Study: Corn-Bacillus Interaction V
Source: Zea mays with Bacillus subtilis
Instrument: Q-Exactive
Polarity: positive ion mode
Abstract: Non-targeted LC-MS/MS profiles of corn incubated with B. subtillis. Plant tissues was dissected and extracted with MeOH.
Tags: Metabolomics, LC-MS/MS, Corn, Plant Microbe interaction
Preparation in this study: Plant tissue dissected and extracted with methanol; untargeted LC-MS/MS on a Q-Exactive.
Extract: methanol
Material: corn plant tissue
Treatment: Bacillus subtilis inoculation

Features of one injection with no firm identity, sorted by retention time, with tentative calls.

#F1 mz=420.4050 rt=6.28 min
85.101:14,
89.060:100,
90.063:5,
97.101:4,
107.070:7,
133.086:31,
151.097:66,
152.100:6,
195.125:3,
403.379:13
[M+NH4]+ of C24H50O4; a weak lead is 2-[2-(2-octadecoxyethoxy)ethoxy]ethanol, CCCCCCCCCCCCCCCCCCOCCOCCOCCO or something close to it. Likely class: Organooxygen compounds. Estimated probability 0.66.
Structure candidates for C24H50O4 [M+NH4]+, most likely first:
2-[2-(2-octadecoxyethoxy)ethoxy]ethanol, CCCCCCCCCCCCCCCCCCOCCOCCOCCO, p=0.66
CC(C)CCCCCCCCCCCCCCCOCCOCCOCCO (in silico), p=0.03
none of these, p=0.31
Peaks:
85.101 C6H13+
97.101 C7H13+
107.070 C4H11O3+
151.097 C6H15O4+
403.379 C24H51O4+ (NH3 lost)

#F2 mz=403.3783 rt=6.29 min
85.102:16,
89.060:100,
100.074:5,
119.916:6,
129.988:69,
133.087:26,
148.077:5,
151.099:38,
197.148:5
Likely formula C24H50O4 ([M+H]+, ion C24H51O4+).

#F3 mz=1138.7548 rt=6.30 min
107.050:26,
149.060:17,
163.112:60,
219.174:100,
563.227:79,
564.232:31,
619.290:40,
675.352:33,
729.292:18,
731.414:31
Best ion formula, uncertain: C69H104NO12+. Estimated probability 0.55.
Structure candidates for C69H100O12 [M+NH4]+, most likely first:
CC(C)(C)c1cc(CCC(=O)OC(OC(=O)CCc2cc(C(C)(C)C)c(O)c(C(C)(C)C)c2)(OC(=O)CCc2cc(C(C)(C)C)c(O)c(C(C)(C)C)c2)OC(=O)CCc2cc(C(C)(C)C)c(O)c(C(C)(C)C)c2)cc(C(C)(C)C)c1O, p=0.11
CC(C)(C)c1cc(CCC(=O)OCC(COC(=O)CCc2cc(C(C)(C)C)c(O)c(C(C)(C)C)c2)(COC(=O)CCc2cc(C(C)(C)C)c(O)c(C(C)(C)C)c2)COC(=O)CCc2cc(C(C)(C)C)c(O)c(C(C)(C)C)c2)ccc1O, p=0.09
none of these, p=0.80
Peaks:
149.060 C9H9O2+
163.112 C11H15O+
219.174 C15H23O+
675.352 C40H51O9+
729.292 C41H45O12+
731.414 C44H59O9+

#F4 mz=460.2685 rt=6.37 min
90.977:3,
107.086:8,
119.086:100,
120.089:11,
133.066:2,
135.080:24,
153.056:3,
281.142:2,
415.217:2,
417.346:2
No formula scored well. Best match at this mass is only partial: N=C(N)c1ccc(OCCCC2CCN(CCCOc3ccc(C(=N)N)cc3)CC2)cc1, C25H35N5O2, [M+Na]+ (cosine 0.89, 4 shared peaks).

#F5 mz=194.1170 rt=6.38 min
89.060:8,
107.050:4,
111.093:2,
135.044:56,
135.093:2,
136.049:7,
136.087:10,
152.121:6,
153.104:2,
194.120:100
Neutral losses: C3H9N to 135.044. Formula candidates: C11H16NO2+ (score 0.21, explains 43%). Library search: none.

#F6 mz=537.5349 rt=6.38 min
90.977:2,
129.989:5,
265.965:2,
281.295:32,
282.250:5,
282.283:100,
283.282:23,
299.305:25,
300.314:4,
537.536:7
Best ion formula, uncertain: C34H69N2O2+. The call may need more than this one scan. Some main peaks are unassigned, so the spectrum may be mixed.

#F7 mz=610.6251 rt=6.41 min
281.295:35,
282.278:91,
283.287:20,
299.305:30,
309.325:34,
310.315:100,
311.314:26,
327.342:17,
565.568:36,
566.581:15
Best ion formula, uncertain: C38H80N3O2+. This ion alone may not settle the call. Estimated probability 0.71.
Peaks:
281.295 C18H37N2+
282.278 C18H36NO+
299.305 C18H39N2O+
309.325 C20H41N2+
565.568 C36H73N2O2+ (C2H7N lost)

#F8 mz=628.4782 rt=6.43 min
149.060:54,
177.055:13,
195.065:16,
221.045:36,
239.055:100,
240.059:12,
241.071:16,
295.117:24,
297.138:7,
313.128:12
Best ion formula, uncertain: C35H66NO8+. Estimated probability 0.64.
Peaks:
149.060 C9H9O2+
177.055 C10H9O3+
195.065 C10H11O4+
221.045 C11H9O5+
239.055 C11H11O6+
241.071 C11H13O6+
295.117 C15H19O6+
313.128 C15H21O7+

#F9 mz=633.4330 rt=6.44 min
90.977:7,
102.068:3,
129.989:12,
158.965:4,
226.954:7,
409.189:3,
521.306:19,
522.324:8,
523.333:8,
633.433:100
Best ion formula, uncertain: C35H62NaO8+. A better scan would help confirm this.

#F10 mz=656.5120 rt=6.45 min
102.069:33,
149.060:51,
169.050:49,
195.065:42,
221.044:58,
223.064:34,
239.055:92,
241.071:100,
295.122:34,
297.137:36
Best ion formula, uncertain: C37H70NO8+. A better scan would help confirm this. Estimated probability 0.67.
Peaks:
149.060 C9H9O2+
169.050 C8H9O4+
195.065 C10H11O4+
221.044 C11H9O5+
239.055 C11H11O6+
241.071 C11H13O6+

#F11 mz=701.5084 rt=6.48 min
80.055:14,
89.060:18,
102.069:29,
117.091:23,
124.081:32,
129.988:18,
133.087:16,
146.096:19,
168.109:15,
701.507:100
No formula scored well. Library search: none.

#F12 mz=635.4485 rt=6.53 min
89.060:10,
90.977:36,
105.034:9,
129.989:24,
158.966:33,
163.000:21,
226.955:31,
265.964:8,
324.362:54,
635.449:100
Best ion formula, uncertain: C35H64NaO8+. A better scan would help confirm this.

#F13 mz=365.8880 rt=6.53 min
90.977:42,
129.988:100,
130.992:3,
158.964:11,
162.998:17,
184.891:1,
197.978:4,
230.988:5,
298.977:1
Reads as inorganic or metal-containing ion. Estimated probability 0.80.

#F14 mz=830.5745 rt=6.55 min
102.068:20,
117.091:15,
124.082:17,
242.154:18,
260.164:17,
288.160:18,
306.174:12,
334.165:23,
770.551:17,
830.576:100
Neutral losses: C2H4O2 to 770.551. No formula scored well. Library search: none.

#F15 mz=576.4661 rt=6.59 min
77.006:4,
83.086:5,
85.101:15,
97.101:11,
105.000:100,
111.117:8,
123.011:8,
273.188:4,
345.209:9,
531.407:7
Likely formula C32H62O5S ([M+NH4]+, ion C32H66NO5S+). Likely class: Carboxylic acids and derivatives. Estimated probability 0.81.
Structure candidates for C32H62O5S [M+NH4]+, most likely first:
CCCCCCCCCCCCCCOC(=O)CCS(=O)CCC(=O)OCCCCCCCCCCCC (in silico), p=0.19
none of these, p=0.81
Peaks:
77.006 C2H5OS+
83.086 C6H11+
85.101 C6H13+
97.101 C7H13+
105.000 C3H5O2S+
111.117 C8H15+
123.011 C3H7O3S+
273.188 C15H29O2S+
531.407 C30H59O5S+ (C2H7N lost)
